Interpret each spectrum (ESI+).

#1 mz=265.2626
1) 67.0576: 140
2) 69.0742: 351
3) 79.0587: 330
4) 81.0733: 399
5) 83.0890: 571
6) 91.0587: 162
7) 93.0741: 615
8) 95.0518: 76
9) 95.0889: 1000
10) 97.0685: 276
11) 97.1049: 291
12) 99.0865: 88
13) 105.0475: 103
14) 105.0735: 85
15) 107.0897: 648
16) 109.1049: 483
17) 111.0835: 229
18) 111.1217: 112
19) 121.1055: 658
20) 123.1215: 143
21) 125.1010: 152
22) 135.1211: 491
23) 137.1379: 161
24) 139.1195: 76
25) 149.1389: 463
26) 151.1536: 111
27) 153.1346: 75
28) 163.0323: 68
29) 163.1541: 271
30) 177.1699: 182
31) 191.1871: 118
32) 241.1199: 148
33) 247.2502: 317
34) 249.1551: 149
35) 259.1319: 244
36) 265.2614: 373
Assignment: Best ion formula, uncertain: C17H33N2+. Some main peaks are unassigned, so the spectrum may be mixed. RT = 427 s

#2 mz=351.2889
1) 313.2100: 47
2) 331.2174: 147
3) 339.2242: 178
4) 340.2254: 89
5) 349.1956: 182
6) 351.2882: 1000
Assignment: Best ion formula, uncertain: C20H40NaO3+. This ion alone may not settle the call. RT = 503 s

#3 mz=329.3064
1) 69.0703: 169 C5H9+
2) 79.0545: 117 C6H7+
3) 81.0704: 311 C6H9+
4) 83.0860: 529 C6H11+
5) 85.1008: 106 C6H13+
6) 93.0701: 437 C7H9+
7) 95.0863: 408 C7H11+
8) 97.0657: 333 C6H9O+
9) 97.1018: 576 C7H13+
10) 101.0595: 109 C5H9O2+
11) 107.0860: 460 C8H11+
12) 109.1016: 457 C8H13+
13) 111.0807: 257 C7H11O+
14) 111.1170: 402 C8H15+
15) 115.0744: 76 C6H11O2+
16) 121.1019: 787 C9H13+
17) 123.1163: 153 C9H15+
18) 125.0964: 202 C8H13O+
19) 135.1173: 1000 C10H15+ (loss of C10H26O3)
20) 136.1195: 106
21) 137.1339: 92 C10H17+ (loss of C10H24O3)
22) 139.1124: 245 C9H15O+ (loss of C11H26O2)
23) 149.0599: 198
24) 149.1327: 745 C11H17+ (loss of C9H24O3)
25) 150.1344: 75
26) 151.1464: 79 C11H19+ (loss of C9H22O3)
27) 153.1287: 155 C10H17O+ (loss of C10H24O2)
28) 163.1490: 320 C12H19+ (loss of C8H22O3)
29) 167.1433: 131 C11H19O+ (loss of C9H22O2)
30) 177.1642: 197 C13H21+ (loss of C7H20O3)
31) 181.1595: 75
32) 191.1803: 193
33) 205.1942: 143
34) 247.2431: 649 C18H31+ (loss of C2H10O3)
35) 248.2469: 134
36) 265.2528: 449 C18H33O+ (loss of C2H8O2)
Assignment: Tentatively ethyl 9-hydroxyoctadecanoate, CCCCCCCCCC(O)CCCCCCCC(=O)OCC or a related isomer (C20H40O3, [M+H]+). RT = 505 s.
Structure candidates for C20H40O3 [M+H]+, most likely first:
ethyl 18-hydroxyoctadecanoate, CCOC(=O)CCCCCCCCCCCCCCCCCO (7%)
ethyl 12-hydroxyoctadecanoate, CCCCCCC(O)CCCCCCCCCCC(=O)OCC (5%)
ethyl 10-hydroxyoctadecanoate, CCCCCCCCC(O)CCCCCCCCC(=O)OCC (3%)
ethyl 9-hydroxyoctadecanoate, CCCCCCCCCC(O)CCCCCCCC(=O)OCC (3%)
not listed (82%)

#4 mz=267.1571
1) 249.1470: 202 C13H22NaO3+ (loss of H2O)
2) 265.1435: 95
3) 267.1574: 1000 precursor
Assignment: Tentatively Brassylic acid, O=C(O)CCCCCCCCCCCC(=O)O or a related isomer (C13H24O4, [M+Na]+). RT = 512 s.
Structure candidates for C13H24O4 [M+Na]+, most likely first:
Brassylic acid, O=C(O)CCCCCCCCCCCC(=O)O (20%)
7-Megastigmene-3,5,6,9-tetraol, CC(O)C=CC1(O)C(C)(C)CC(O)CC1(C)O (3%)
not listed (77%)

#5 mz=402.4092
1) 67.0551: 35 C5H7+
2) 69.0697: 41 C5H9+
3) 81.0693: 37 C6H9+
4) 93.0708: 30 C7H9+
5) 95.0847: 80 C7H11+
6) 107.0853: 70 C8H11+
7) 109.1010: 256 C8H13+
8) 121.0639: 110
9) 121.1025: 37 C9H13+
10) 123.1180: 78 C9H15+
11) 135.1156: 51 C10H15+
12) 136.1180: 34
13) 137.1300: 56
14) 147.1170: 54 C11H15+
15) 149.1311: 152 C11H17+
16) 150.1364: 28
17) 151.1464: 42 C11H19+
18) 163.1473: 148 C12H19+
19) 164.1536: 39
20) 165.1630: 50 C12H21+
21) 175.1470: 35 C13H19+
22) 177.1579: 44
23) 189.1639: 77 C14H21+
24) 203.1777: 95 C15H23+ (loss of C13H29N)
25) 205.1947: 46 C15H25+ (loss of C13H27N)
26) 207.2117: 35 C15H27+ (loss of C13H25N)
27) 218.2005: 30
28) 247.2364: 28
29) 261.2579: 61 C19H33+ (loss of C9H19N)
30) 337.1026: 29
31) 371.3686: 162 C27H47+ (loss of CH5N)
32) 372.3682: 45
33) 399.3091: 83
34) 400.3123: 115
35) 400.3853: 43
36) 402.4100: 1000 precursor
Assignment: The ion is C28H52N+. A better scan would help confirm this. RT = 518 s

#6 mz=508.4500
1) 81.0697: 35 C6H9+
2) 93.0682: 14 C7H9+
3) 95.0849: 32 C7H11+
4) 97.0957: 11
5) 109.1009: 56 C8H13+
6) 111.1184: 34 C8H15+
7) 119.0823: 13
8) 121.0644: 342 C8H9O+
9) 121.0984: 24
10) 122.0664: 37
11) 123.1174: 54 C9H15+
12) 135.1160: 42 C10H15+
13) 136.1229: 14
14) 137.1316: 23 C10H17+
15) 138.0901: 128 C8H12NO+
16) 139.0954: 23
17) 149.1325: 88 C11H17+
18) 163.1471: 40 C12H19+
19) 177.1630: 21 C13H21+
20) 189.1633: 17 C14H21+
21) 197.0766: 13
22) 205.1917: 13
23) 207.2099: 22 C15H27+
24) 217.1942: 19 C16H25+
25) 219.2074: 12
26) 264.1963: 13
27) 371.3661: 39 C27H47+ (loss of C8H11NO)
28) 372.3699: 16
29) 465.3325: 12
30) 492.4177: 46 C34H54NO+ (loss of CH4)
31) 493.4229: 27
32) 505.3470: 44
33) 505.4211: 87
34) 506.3589: 37
35) 506.4368: 206
36) 508.4504: 1000 precursor
Assignment: Tentatively CC(C)CCCC(C)C1CCC2C3CCC4CC(NCCc5ccc(O)cc5)CCC4(C)C3CCC12C (C35H57NO, [M+H]+). RT = 523 s.
Structure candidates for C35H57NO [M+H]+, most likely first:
CC(C)CCCC(C)C1CCC2C3CCC4CC(NCCc5ccc(O)cc5)CCC4(C)C3CCC12C (51%)
CC(C)CCCC(C)C1CCC2C3CCC4CC(NCC(O)c5ccccc5)CCC4(C)C3CCC12C (3%)
not listed (46%)

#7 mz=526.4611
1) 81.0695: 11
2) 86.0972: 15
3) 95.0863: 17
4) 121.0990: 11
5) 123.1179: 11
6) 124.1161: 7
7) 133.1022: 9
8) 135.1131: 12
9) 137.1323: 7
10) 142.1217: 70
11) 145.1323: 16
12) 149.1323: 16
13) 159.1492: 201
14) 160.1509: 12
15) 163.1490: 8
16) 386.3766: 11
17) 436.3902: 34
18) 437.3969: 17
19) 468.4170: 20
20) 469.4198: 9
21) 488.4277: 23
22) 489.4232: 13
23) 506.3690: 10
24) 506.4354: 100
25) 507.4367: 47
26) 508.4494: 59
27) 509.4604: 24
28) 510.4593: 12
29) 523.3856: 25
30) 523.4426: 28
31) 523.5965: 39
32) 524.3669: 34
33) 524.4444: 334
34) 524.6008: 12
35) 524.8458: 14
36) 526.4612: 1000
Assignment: Best ion formula, uncertain: C35H60NO2+. This ion alone may not settle the call. RT = 524 s

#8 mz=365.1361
1) 81.0695: 34 C6H9+
2) 90.9779: 62
3) 93.0675: 35
4) 95.0862: 71 C7H11+
5) 105.0345: 53 C7H5O+
6) 109.1018: 32 C8H13+
7) 131.0865: 42 C10H11+
8) 133.1001: 41 C10H13+
9) 145.1032: 118
10) 147.1178: 35 C11H15+
11) 158.9621: 39
12) 159.1168: 80 C12H15+
13) 243.0975: 58
14) 300.8852: 59
15) 365.1367: 1000 precursor
Assignment: Best ion formula, uncertain: C22H21O5+. RT = 526 s

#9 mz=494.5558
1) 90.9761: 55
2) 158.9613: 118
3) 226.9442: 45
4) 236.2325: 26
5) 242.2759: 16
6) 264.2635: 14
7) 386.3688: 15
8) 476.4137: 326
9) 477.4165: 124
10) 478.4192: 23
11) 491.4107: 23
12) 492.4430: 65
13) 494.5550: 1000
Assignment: Reads as inorganic or metal-containing ion. A better scan would help confirm this. RT = 594 s

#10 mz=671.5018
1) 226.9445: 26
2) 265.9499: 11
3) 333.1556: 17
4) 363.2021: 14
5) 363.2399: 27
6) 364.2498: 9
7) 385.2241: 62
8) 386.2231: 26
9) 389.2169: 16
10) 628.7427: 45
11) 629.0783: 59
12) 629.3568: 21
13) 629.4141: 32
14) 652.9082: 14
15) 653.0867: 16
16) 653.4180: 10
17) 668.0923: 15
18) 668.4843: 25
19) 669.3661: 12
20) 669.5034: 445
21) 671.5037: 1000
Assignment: Reads as inorganic or metal-containing ion. RT = 640 s

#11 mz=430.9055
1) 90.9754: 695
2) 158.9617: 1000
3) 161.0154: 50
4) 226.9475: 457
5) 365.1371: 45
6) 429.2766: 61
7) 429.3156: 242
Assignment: Reads as inorganic or metal-containing ion. RT = 685 s

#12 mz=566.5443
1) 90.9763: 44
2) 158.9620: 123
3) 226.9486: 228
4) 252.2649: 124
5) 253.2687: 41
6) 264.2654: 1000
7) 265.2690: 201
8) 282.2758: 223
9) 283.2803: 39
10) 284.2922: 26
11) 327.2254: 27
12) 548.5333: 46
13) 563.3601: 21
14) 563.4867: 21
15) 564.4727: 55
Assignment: Best ion formula, uncertain: C36H72NO3+. A better scan would help confirm this. Some main peaks are unassigned, so the spectrum may be mixed. RT = 695 s

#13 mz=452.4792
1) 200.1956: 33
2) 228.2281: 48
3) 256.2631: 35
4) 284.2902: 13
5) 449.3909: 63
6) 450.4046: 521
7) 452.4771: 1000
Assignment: Best ion formula, uncertain: C30H62NO+. A better scan would help confirm this. RT = 697 s

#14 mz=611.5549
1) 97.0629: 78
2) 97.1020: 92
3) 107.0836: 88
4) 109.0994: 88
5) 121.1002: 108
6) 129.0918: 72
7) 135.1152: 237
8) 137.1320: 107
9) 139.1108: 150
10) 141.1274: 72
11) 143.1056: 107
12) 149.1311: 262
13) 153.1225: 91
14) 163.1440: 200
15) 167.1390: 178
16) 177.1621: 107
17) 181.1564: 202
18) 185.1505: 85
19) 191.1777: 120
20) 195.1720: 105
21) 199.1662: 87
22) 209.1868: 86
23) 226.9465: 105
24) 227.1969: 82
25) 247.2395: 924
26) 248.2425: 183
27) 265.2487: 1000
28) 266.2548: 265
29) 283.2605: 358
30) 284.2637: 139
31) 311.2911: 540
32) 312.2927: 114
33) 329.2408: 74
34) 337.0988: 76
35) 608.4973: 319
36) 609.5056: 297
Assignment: Best ion formula, uncertain: C38H75O5+. RT = 702 s

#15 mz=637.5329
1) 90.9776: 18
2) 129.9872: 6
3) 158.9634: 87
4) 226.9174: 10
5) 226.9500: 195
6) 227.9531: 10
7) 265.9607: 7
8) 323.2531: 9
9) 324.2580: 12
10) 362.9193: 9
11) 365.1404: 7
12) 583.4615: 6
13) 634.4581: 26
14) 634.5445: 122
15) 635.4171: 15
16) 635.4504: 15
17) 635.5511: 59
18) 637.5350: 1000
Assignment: Reads as inorganic or metal-containing ion. RT = 714 s

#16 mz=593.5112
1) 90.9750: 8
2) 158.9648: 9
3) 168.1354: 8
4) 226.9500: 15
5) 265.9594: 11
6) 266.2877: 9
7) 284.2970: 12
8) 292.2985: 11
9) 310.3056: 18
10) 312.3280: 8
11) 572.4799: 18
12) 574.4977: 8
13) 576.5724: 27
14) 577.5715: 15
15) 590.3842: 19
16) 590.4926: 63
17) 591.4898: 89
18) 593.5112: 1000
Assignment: Reads as inorganic or metal-containing ion. A better scan would help confirm this. RT = 723 s

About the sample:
Organism or sample type: Homo sapiens
Acquired on: impact
Material: Stool
Method: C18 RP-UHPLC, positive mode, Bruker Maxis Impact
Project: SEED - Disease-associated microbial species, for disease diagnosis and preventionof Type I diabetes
